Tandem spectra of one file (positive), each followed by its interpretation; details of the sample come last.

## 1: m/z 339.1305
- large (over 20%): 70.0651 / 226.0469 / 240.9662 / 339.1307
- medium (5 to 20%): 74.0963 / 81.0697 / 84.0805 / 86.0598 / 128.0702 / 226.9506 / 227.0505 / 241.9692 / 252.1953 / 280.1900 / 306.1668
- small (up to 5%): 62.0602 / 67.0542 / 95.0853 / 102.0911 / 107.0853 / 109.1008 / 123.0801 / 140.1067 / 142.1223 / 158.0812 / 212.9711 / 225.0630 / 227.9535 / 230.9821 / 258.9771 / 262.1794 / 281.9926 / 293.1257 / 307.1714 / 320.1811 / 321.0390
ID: Tentative composition C17H20N2NaO4+. Retention time: 261 s.

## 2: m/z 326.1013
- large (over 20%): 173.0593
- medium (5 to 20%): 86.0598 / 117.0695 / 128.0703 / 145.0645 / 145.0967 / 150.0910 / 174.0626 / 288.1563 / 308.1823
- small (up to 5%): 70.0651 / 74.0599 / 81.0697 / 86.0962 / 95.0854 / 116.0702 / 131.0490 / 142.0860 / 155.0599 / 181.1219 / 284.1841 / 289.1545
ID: Tentatively Avenanthramide O, O=C(C=CC=Cc1ccc(O)cc1)Nc1ccc(O)cc1C(=O)O (C18H15NO5, [M+H]+). Retention time: 260 s.
Structure candidates for C18H15NO5 [M+H]+, most likely first: 0.61 Avenanthramide O, O=C(C=CC=Cc1ccc(O)cc1)Nc1ccc(O)cc1C(=O)O | 0.39 none of these

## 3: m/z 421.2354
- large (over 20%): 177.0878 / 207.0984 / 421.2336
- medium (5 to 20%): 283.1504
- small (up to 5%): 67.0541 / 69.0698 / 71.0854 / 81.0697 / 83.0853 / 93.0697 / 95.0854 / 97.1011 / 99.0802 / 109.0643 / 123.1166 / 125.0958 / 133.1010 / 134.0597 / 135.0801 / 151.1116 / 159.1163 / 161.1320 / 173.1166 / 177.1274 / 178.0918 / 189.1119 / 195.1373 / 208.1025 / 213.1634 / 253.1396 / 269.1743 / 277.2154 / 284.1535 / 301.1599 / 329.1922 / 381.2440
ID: Likely formula C25H34O4 ([M+Na]+, ion C25H34NaO4+). Another ion of the same compound would help confirm this. Retention time: 272 s.

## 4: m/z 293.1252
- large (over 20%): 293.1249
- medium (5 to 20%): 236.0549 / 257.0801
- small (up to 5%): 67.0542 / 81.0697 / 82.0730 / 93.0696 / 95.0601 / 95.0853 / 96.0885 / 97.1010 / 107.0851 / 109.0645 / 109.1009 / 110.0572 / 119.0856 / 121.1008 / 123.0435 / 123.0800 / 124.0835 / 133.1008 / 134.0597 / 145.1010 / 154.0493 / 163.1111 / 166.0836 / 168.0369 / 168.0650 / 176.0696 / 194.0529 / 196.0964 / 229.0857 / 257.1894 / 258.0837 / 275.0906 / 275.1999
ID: Tentative composition C16H18N2NaO2+. Another ion of the same compound would help confirm this. Retention time: 263 s.

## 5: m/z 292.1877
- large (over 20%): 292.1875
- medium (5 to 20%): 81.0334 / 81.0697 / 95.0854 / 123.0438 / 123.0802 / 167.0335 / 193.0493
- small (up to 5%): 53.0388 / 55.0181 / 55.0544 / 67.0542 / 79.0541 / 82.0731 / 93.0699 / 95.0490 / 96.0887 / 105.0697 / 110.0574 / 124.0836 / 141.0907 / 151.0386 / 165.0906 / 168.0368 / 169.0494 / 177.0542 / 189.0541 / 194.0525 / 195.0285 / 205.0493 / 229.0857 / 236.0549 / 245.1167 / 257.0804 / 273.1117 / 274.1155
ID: Low-mass fragments fit 123.0802 C8H11O+, 95.0854 C7H11+, 81.0697 C6H9+, 81.0334 C5H5O+, 67.0542 C5H7+. Retention time: 271 s.

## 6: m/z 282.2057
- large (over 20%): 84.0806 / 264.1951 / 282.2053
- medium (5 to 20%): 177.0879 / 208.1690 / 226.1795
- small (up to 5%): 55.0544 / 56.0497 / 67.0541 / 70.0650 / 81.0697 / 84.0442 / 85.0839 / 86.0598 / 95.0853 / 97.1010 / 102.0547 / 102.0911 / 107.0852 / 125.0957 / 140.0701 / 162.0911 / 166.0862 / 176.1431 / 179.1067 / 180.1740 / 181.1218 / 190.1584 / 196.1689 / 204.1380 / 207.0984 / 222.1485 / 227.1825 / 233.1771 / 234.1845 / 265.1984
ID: Neutral losses: H2O to 264.1951. Likely CC=CCCCCC(=O)C(C)C(=O)N1CCCC1CO or a close isomer (C16H27NO3, [M+H]+). Retention time: 264 s.
Structure candidates for C16H27NO3 [M+H]+, most likely first: 0.41 CC=CCCCCC(=O)C(C)C(=O)N1CCCC1CO | 0.22 Penibruguieramine A, CC=CCCCCC1(O)C(C)C(=O)N2CCCC21CO | 0.37 none of these

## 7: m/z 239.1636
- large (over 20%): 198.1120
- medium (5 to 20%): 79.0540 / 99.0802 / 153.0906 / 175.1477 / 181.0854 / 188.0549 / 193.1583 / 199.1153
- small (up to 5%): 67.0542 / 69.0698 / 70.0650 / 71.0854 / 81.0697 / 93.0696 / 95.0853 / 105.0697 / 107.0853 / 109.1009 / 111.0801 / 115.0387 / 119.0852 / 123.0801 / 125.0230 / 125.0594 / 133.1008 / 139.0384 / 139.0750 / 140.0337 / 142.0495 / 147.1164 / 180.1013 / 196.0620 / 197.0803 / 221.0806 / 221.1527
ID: Neutral losses: CH2O2 to 193.1583. Tentative composition C14H23O3+. Much of the strong signal is not assigned to this ion. Retention time: 259 s.

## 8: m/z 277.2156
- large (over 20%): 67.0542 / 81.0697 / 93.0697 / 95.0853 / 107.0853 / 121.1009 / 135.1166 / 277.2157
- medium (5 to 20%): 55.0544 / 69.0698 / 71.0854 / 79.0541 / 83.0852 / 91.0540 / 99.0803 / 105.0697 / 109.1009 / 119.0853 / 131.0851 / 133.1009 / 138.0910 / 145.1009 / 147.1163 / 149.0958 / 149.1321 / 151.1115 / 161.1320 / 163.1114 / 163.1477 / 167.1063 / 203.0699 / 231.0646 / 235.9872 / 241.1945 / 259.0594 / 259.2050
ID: Neutral losses: H2O to 259.2050, 2 H2O to 241.1945. Low-mass fragments fit 121.1009 C9H13+, 107.0853 C8H11+, 95.0853 C7H11+, 93.0697 C7H9+, 81.0697 C6H9+. Retention time: 272 s.

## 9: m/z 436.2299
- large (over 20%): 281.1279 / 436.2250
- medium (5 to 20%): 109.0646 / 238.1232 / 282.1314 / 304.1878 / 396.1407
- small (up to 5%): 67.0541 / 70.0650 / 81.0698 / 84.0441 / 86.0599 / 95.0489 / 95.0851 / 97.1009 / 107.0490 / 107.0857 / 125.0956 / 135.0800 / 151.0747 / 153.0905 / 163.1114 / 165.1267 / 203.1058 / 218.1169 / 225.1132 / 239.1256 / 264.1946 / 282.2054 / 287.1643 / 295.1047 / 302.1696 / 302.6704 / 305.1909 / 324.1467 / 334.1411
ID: Neutral losses: C5H8O4 to 304.1878. Low-mass fragments fit 109.0646 C7H9O+, 86.0599 C4H8NO+, 70.0650 C4H8N+. Retention time: 268 s.

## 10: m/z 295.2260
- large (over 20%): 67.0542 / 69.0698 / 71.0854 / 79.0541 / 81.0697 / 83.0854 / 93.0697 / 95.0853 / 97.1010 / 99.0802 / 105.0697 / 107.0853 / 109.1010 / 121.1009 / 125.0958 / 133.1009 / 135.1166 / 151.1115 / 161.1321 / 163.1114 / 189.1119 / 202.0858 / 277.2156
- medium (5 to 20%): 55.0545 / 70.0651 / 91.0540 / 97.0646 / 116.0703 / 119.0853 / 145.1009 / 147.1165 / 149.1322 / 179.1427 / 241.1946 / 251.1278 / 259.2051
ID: Neutral losses: H2O to 277.2156, 2 H2O to 259.2051, 3 H2O to 241.1946. Low-mass fragments fit 125.0958 C8H13O+, 99.0802 C6H11O+, 81.0697 C6H9+, 71.0854 C5H11+, 67.0542 C5H7+. Retention time: 272 s.

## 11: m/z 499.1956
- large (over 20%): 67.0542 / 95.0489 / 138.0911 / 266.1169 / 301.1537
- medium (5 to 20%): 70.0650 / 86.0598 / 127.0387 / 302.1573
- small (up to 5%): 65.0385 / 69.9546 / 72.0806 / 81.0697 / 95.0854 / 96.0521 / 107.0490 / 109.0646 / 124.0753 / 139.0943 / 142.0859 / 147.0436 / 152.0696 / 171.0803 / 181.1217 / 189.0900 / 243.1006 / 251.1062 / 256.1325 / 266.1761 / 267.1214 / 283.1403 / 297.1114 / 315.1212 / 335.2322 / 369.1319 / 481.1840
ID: Tentative composition C28H27N4O5+. Retention time: 266 s.

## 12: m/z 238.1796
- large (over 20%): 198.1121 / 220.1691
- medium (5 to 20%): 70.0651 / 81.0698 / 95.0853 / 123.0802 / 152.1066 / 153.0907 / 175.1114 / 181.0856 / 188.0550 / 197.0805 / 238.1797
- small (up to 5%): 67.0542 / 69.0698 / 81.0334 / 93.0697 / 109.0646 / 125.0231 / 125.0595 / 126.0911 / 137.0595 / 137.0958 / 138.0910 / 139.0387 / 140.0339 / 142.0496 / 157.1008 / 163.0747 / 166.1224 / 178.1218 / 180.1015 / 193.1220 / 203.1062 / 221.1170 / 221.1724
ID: Neutral losses: H2O to 220.1691. Tentative composition C14H24NO2+. The call may need more than this one scan. Much of the strong signal is not assigned to this ion. Retention time: 270 s.

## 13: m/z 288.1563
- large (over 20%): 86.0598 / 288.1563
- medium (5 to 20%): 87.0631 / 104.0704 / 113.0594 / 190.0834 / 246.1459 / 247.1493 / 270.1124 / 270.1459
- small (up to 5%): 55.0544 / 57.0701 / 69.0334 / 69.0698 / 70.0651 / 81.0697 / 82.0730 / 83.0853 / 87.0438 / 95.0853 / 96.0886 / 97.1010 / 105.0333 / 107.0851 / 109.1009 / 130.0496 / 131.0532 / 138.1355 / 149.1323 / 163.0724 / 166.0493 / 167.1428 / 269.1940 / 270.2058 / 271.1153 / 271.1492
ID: Neutral losses: H2O to 270.1459, C2H2O to 246.1459. Likely formula C15H23NO3 ([M+Na]+, ion C15H23NNaO3+). Retention time: 262 s.

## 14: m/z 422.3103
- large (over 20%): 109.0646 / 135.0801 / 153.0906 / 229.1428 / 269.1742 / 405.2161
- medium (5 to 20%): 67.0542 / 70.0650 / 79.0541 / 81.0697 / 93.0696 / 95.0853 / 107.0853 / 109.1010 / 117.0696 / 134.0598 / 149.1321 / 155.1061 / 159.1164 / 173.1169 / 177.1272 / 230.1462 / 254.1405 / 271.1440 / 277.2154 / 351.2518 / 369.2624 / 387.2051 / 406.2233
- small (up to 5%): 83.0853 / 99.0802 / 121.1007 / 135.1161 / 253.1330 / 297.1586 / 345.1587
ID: Tentatively the lipid MG 18:1;O3 (C21H40O7, [M+NH4]+). This scan alone may not settle the call. Retention time: 263 s.

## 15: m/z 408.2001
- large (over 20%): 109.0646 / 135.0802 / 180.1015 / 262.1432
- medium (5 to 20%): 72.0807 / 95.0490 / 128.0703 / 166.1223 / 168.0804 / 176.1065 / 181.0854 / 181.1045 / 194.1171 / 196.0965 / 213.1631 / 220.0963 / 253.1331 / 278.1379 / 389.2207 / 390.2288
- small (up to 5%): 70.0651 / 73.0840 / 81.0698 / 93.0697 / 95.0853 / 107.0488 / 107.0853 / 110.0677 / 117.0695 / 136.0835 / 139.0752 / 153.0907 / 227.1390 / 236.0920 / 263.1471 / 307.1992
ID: Neutral losses: C6H10O4 to 262.1432. Low-mass fragments fit 135.0802 C9H11O+, 128.0703 C6H10NO2+, 109.0646 C7H9O+, 95.0490 C6H7O+, 72.0807 C4H10N+. Tentative formulas, best first: C21H30NO7+, score 0.63. Retention time: 261 s.

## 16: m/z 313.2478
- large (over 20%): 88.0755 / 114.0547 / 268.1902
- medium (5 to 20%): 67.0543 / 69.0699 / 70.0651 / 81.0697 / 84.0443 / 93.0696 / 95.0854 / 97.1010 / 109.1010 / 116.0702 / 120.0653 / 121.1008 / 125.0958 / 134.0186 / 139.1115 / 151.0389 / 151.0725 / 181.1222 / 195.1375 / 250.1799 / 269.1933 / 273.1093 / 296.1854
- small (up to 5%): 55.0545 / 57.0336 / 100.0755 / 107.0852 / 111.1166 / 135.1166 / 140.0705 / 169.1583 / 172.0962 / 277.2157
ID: Neutral losses: C2H7N to 268.1902. Tentative composition C17H33N2O3+. Retention time: 268 s.

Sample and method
Species named by the depositors: Alternaria
Mass spectrometer: Q Exactive
Preparation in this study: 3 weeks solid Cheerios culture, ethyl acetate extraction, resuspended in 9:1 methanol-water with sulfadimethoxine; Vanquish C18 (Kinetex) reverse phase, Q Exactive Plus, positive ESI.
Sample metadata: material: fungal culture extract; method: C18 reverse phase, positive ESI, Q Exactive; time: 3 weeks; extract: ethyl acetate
Project: Chemical and Genetic Fungal Diversity
